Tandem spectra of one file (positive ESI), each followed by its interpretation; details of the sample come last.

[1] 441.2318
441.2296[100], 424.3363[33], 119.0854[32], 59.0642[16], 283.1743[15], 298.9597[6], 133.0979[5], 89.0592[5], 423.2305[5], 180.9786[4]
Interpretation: Small ions: 119.0854 C9H11+, 89.0592 C4H9O2+. Observed at 70 s.

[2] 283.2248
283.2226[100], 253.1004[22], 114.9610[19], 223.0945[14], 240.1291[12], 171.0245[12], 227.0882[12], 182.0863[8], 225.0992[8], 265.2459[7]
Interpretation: Unknown. Observed at 94 s.

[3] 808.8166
535.5414[100] C36H71O2+, 808.8114[81] C52H106NO4+ precursor, 790.6441[5], 535.4699[5], 549.4778[4], 790.6887[4], 710.6185[4], 628.5927[4], 417.3454[4], 184.0695[3]
Interpretation: C52H106NO4+; most likely C52H102O4 as [M+NH4]+. No structure assigned. A better scan would help confirm this. Observed at 685 s.
Ranked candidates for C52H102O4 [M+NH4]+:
  2-hexadecanoyloxyicosyl hexadecanoate, CCCCCCCCCCCCCCCCCCC(COC(=O)CCCCCCCCCCCCCCC)OC(=O)CCCCCCCCCCCCCCC 0.10
  none of these 0.90

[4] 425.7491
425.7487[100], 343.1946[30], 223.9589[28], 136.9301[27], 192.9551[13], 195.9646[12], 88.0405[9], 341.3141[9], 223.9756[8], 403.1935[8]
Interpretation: Reads as inorganic or metal-containing ion. A better scan would help confirm this. Observed at 362 s.

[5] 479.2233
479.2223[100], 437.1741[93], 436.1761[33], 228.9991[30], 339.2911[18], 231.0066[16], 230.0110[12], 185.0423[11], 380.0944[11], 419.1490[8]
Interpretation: Best ion formula, uncertain: C22H39O7P2+. What was isolated is the M+2 isotope of that ion. Observed at 110 s.

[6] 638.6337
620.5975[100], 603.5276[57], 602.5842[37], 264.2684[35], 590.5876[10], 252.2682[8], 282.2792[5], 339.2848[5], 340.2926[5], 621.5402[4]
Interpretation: Reads as inorganic or metal-containing ion. Observed at 466 s.

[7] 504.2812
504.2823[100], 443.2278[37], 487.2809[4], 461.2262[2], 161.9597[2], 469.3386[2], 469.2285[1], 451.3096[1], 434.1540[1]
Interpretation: Formula candidates: C24H42NO10+ (50% of fragment height). Observed at 180 s.

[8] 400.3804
400.3776[100] C24H50NO3+ precursor, 88.1117[11] C5H14N+, 325.3101[7] C21H41O2+, 383.3506[6] C24H47O3+, 116.1057[5], 98.0962[2] C6H12N+, 351.3202[2], 311.2937[2] C20H39O2+, 333.3178[2], 89.1149[1]
Interpretation: C24H50NO3+; most likely C24H49NO3 as [M+H]+. No structure assigned. A better scan would help confirm this. Observed at 266 s.

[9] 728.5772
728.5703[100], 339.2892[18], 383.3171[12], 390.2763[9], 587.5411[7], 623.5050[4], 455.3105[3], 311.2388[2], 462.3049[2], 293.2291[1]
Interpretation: Formula candidates: C40H78N3O8+ (86% of fragment height). Observed at 503 s.

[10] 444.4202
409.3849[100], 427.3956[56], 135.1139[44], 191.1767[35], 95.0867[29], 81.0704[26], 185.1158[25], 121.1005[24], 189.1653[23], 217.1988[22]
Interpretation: Small ions: 121.1005 C9H13+, 81.0704 C6H9+. Observed at 405 s.

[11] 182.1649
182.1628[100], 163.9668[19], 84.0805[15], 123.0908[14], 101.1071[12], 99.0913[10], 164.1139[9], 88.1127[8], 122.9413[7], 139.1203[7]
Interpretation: Mass differences fit C3H9N to 123.0908. Small ions: 123.0908 C7H11N2+, 101.1071 C5H13N2+, 99.0913 C5H11N2+, 88.1127 C5H14N+, 84.0805 C5H10N+. Observed at 747 s.

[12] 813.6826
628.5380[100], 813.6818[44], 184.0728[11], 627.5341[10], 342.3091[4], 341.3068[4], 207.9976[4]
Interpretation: Best ion formula, uncertain: C47H94N2O6P+. Observed at 379 s.

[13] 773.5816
386.2779[100], 385.2731[82] C25H37O3+, 632.5089[61], 388.2589[49] C20H39NO4P+, 389.2642[44], 339.2868[36], 340.2904[33], 755.5273[9], 509.2884[8], 588.5420[7]
Interpretation: C42H82N2O8P+; most likely C42H78NO8P as [M+NH4]+. No structure assigned. Observed at 375 s.

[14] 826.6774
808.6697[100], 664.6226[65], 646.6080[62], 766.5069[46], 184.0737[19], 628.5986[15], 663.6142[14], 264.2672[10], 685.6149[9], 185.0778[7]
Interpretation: Ion formula C48H92NO9+; adduct and structure open. A better scan would help confirm this. Observed at 432 s.

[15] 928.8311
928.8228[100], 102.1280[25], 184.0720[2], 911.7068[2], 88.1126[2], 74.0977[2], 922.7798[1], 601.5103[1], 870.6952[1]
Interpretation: Small ions: 102.1280 C6H16N+, 88.1126 C5H14N+. Observed at 601 s.

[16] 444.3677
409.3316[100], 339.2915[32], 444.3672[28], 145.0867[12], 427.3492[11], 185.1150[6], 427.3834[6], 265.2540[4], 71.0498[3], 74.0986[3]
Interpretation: Formula candidates: C25H50NO5+ (40% of fragment height). Observed at 251 s.

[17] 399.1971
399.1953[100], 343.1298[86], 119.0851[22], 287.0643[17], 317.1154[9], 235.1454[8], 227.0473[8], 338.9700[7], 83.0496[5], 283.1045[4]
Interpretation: Small ions: 119.0851 C9H11+, 83.0496 C5H7O+. Observed at 59 s.

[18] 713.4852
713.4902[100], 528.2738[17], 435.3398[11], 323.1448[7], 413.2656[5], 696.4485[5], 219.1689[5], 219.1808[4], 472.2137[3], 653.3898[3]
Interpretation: No confident match or formula. Observed at 245 s.

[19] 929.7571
929.7606[100] C59H102NaO6+ precursor, 630.5541[23], 602.5269[9], 604.5358[9], 629.5468[8], 912.8088[8], 632.5718[8], 603.5294[5] C37H72NaO4+, 601.5193[4] C39H69O4+, 631.5626[4]
Interpretation: Best ion formula, uncertain: C59H102NaO6+. Observed at 704 s.

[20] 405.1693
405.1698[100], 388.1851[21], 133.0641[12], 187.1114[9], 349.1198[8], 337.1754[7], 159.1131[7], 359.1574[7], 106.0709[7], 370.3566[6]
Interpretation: Not annotated. Observed at 65 s.

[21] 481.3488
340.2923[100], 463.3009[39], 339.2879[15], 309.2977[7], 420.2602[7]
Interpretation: Ion formula C24H51NO6P+; adduct and structure open. What was isolated is the M+1 isotope of that ion. Observed at 115 s.

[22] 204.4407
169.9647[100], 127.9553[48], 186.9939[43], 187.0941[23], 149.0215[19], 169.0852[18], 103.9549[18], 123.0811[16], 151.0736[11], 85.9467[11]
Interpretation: No confident match or formula. Observed at 702 s.

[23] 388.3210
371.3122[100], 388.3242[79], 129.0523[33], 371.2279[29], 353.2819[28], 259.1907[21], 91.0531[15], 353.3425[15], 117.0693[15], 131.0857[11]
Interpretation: Mass differences fit H2O + NH3 to 353.2819. Small ions: 131.0857 C10H11+, 117.0693 C9H9+. Observed at 314 s.

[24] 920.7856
603.5348[100] C39H71O4+, 885.7905[36], 903.7996[18], 601.5176[11] C39H69O4+, 605.5499[9] C39H73O4+, 621.5386[6], 575.4986[5]
Interpretation: Best ion formula, uncertain: C56H106NO8+. Observed at 580 s.

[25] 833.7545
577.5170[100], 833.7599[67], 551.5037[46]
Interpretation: Unknown. Observed at 635 s.

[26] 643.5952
608.5607[100] C38H74NO4+, 643.5964[55] C38H79N2O5+ precursor, 342.3036[22] C23H38N2+•, 341.2980[21], 343.3090[17] C23H39N2+, 340.2922[14], 344.3116[9], 607.5555[9], 339.2907[8] C21H39O3+, 606.5555[4]
Interpretation: Best ion formula, uncertain: C38H79N2O5+. Observed at 509 s.

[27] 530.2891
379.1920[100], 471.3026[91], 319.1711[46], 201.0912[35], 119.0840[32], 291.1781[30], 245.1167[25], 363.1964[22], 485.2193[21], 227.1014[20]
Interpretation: No confident match or formula. Observed at 146 s.

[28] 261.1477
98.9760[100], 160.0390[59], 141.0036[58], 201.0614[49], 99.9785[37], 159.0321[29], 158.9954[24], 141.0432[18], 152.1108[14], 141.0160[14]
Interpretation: Best ion formula, uncertain: C16H21O3+. May be an in-source fragment. Observed at 301 s.

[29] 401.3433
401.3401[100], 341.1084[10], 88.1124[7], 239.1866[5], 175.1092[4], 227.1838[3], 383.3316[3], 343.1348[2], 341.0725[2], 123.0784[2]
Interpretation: Mass differences fit H2O to 383.3316. Small ions: 88.1124 C5H14N+. Observed at 685 s.

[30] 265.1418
149.0231[100] C8H5O3+, 265.1438[21] C15H21O4+ precursor, 205.0872[14], 121.0283[5] C7H5O2+, 223.0940[5]
Interpretation: Tentatively CCCCOC(=O)c1ccccc1C(=O)OCCC or a related isomer (C15H20O4, [M+H]+). Observed at 304 s.
Ranked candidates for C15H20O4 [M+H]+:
  CCCCOC(=O)c1ccccc1C(=O)OCCC 0.26
  none of these 0.74

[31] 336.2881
336.2901[100] C21H38NO2+ precursor, 319.2633[78] C21H35O2+, 287.2362[20] C20H31O+, 269.2267[14] C20H29+, 131.0847[11] C10H11+, 151.0959[9], 135.1162[8] C10H15+, 203.1831[8], 175.1103[8], 121.1013[7] C9H13+
Interpretation: Probably FA 20:4 methyl ester, C21H34O2, as [M+NH4]+. Observed at 241 s.

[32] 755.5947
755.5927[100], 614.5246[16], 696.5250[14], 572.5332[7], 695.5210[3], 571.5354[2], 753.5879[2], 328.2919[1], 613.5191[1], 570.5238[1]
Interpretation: Probably SM 36:1;O2, C41H83N2O6P, as [M+Na]+. What was isolated is the M+2 isotope of that ion. Observed at 401 s.

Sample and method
Source: Mus musculus
Sample: strain: C57BL/6; material: sciatic nerve; time: 24 weeks of age; treatment: high-fat diet
Dataset: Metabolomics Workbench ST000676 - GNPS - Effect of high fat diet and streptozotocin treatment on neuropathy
